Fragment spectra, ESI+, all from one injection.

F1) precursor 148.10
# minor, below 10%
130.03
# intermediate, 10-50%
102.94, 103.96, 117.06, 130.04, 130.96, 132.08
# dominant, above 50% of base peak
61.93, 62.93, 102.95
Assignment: Likely inorganic or metal-containing ion. This scan alone may not settle the call. Retention time: 925 s.

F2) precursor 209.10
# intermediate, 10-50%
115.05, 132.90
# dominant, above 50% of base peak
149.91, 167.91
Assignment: Likely inorganic or metal-containing ion. This scan alone may not settle the call. Retention time: 905 s.

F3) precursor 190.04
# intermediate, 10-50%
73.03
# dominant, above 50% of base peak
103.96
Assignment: Likely inorganic or metal-containing ion. This scan alone may not settle the call. Retention time: 910 s.

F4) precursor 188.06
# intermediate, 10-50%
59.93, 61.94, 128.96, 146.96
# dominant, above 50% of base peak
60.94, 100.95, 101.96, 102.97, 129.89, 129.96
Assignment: Likely inorganic or metal-containing ion. This scan alone may not settle the call. Retention time: 908 s.

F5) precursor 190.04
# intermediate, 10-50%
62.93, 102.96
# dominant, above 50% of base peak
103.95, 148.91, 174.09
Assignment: Likely inorganic or metal-containing ion. This scan alone may not settle the call. Retention time: 937 s.

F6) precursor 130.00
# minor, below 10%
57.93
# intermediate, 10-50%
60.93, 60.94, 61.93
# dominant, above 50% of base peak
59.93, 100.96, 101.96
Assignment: Likely inorganic or metal-containing ion. This scan alone may not settle the call. Retention time: 857 s.

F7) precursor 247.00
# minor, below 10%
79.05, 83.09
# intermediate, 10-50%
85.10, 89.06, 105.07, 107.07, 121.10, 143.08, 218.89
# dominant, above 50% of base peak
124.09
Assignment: Likely inorganic or metal-containing ion. This scan alone may not settle the call. Retention time: 860 s.

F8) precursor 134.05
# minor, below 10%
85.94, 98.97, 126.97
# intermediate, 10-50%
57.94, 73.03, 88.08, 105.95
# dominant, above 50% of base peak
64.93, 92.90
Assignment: Likely inorganic or metal-containing ion. This scan alone may not settle the call. Retention time: 873 s.

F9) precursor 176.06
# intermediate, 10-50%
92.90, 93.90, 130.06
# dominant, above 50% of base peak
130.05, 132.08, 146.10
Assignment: Likely inorganic or metal-containing ion. This scan alone may not settle the call. Retention time: 925 s.

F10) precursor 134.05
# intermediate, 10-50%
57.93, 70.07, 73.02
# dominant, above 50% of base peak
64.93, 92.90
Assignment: Likely inorganic or metal-containing ion. This scan alone may not settle the call. Retention time: 944 s.

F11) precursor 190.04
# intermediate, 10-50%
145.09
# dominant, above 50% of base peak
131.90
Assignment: Likely inorganic or metal-containing ion. This scan alone may not settle the call. Retention time: 927 s.

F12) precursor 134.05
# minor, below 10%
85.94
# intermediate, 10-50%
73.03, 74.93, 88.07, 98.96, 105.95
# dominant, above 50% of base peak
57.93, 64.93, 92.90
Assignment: Likely inorganic or metal-containing ion. This scan alone may not settle the call. Retention time: 899 s.

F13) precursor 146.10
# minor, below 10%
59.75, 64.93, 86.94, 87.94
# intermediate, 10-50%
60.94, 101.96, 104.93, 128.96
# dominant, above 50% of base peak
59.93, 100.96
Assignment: Likely inorganic or metal-containing ion. This scan alone may not settle the call. Retention time: 861 s.

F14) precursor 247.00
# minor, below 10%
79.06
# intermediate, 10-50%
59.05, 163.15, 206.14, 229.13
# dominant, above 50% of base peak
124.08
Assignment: Likely inorganic or metal-containing ion. This scan alone may not settle the call. Retention time: 891 s.

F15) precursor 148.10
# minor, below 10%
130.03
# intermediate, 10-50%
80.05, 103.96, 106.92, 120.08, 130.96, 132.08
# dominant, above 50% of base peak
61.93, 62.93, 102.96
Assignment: Likely inorganic or metal-containing ion. This scan alone may not settle the call. Retention time: 885 s.

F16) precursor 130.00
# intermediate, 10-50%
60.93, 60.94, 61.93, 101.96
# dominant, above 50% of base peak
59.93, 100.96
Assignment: Likely inorganic or metal-containing ion. This scan alone may not settle the call. Retention time: 959 s.

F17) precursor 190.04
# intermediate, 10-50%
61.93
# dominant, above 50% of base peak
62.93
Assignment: Likely inorganic or metal-containing ion. This scan alone may not settle the call. Retention time: 939 s.

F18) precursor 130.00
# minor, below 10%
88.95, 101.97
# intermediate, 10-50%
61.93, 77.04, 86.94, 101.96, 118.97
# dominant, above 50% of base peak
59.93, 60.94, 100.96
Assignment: Likely inorganic or metal-containing ion. This scan alone may not settle the call. Retention time: 919 s.

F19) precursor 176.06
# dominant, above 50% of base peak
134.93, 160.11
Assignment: Likely inorganic or metal-containing ion. This scan alone may not settle the call. Retention time: 944 s.

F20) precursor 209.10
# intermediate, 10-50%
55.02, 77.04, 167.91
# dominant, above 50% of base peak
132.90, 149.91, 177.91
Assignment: Likely inorganic or metal-containing ion. This scan alone may not settle the call. Retention time: 952 s.

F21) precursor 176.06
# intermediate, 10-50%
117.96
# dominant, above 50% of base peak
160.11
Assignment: Likely inorganic or metal-containing ion. This scan alone may not settle the call. Retention time: 951 s.

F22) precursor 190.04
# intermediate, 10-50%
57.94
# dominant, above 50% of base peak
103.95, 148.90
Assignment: Likely inorganic or metal-containing ion. This scan alone may not settle the call. Retention time: 934 s.

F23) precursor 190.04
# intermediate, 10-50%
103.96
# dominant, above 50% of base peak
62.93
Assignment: Likely inorganic or metal-containing ion. This scan alone may not settle the call. Retention time: 913 s.

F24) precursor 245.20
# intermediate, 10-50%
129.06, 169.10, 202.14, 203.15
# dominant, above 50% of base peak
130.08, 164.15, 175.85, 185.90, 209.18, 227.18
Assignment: Likely inorganic or metal-containing ion. This scan alone may not settle the call. Retention time: 881 s.

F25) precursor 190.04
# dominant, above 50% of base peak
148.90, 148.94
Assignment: Likely inorganic or metal-containing ion. This scan alone may not settle the call. Retention time: 899 s.

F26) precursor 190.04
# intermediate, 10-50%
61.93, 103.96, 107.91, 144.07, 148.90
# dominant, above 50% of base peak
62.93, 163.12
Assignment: Likely inorganic or metal-containing ion. This scan alone may not settle the call. Retention time: 906 s.

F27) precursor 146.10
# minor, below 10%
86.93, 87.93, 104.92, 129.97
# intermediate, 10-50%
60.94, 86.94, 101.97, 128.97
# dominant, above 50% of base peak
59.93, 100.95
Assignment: Likely inorganic or metal-containing ion. This scan alone may not settle the call. Retention time: 897 s.

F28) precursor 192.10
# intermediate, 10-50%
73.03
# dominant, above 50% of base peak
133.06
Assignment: Likely inorganic or metal-containing ion. This scan alone may not settle the call. Retention time: 911 s.

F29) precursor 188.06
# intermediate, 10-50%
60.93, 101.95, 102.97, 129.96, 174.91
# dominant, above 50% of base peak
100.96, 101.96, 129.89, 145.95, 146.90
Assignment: Likely inorganic or metal-containing ion. This scan alone may not settle the call. Retention time: 939 s.

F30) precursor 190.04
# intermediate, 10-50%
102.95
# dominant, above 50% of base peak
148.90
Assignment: Likely inorganic or metal-containing ion. This scan alone may not settle the call. Retention time: 941 s.

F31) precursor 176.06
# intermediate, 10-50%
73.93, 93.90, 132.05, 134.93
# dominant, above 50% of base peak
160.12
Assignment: Likely inorganic or metal-containing ion. This scan alone may not settle the call. Retention time: 948 s.

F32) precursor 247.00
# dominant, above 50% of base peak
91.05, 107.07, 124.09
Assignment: Likely inorganic or metal-containing ion. This scan alone may not settle the call. Retention time: 950 s.

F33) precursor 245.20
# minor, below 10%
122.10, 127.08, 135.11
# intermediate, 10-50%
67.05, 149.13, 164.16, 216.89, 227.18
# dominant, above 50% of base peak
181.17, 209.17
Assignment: Likely inorganic or metal-containing ion. This scan alone may not settle the call. Retention time: 936 s.

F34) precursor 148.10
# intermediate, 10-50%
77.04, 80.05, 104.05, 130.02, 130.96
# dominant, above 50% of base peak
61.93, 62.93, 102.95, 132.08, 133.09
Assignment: Likely inorganic or metal-containing ion. This scan alone may not settle the call. Retention time: 954 s.

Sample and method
MS platform: ABI Sciex 5600 TripleTOF
Study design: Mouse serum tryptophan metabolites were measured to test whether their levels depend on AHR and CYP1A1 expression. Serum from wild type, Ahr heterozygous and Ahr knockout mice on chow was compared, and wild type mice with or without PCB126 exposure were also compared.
Run type: standard
Sample: material: Blood (serum); chromatography: Reversed phase; ACQUITY UPLC BEH C18 (100 x 2.1mm,1.7um)
Dataset: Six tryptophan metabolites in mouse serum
